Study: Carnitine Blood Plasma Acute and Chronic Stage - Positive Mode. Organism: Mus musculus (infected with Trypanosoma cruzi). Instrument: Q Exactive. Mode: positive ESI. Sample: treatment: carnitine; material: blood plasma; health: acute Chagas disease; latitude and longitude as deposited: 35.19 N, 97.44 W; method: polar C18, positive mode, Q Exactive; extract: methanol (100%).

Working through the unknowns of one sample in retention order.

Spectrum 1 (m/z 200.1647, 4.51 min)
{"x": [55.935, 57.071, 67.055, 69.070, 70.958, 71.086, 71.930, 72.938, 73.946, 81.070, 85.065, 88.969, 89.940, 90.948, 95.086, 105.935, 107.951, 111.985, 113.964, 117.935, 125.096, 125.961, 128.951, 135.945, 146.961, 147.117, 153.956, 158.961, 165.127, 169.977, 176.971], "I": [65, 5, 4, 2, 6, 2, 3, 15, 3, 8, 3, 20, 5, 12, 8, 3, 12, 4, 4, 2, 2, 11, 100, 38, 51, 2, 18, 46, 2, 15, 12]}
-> Best ion formula, uncertain: C11H22NO2+. The call may need more than this one scan. Some main peaks are unassigned, so the spectrum may be mixed.

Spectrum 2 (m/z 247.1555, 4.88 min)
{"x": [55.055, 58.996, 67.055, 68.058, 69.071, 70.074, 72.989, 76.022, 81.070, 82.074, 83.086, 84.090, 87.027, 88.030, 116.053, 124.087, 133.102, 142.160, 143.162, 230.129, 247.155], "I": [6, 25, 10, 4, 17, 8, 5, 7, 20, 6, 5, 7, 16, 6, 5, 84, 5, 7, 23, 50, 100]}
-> Composition C12H24NO2S+; not identified further. The selected precursor is its M+1 isotope peak.

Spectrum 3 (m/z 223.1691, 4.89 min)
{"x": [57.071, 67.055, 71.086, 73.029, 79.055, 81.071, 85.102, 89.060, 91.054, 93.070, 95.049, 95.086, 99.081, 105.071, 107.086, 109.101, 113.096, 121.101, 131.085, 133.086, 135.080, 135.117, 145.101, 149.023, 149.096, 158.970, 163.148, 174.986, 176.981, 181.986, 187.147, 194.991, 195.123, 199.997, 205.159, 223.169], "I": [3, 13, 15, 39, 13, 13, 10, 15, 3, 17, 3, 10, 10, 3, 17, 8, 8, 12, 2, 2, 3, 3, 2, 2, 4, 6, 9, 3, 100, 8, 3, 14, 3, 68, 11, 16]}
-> Composition C14H23O2+; not identified further.
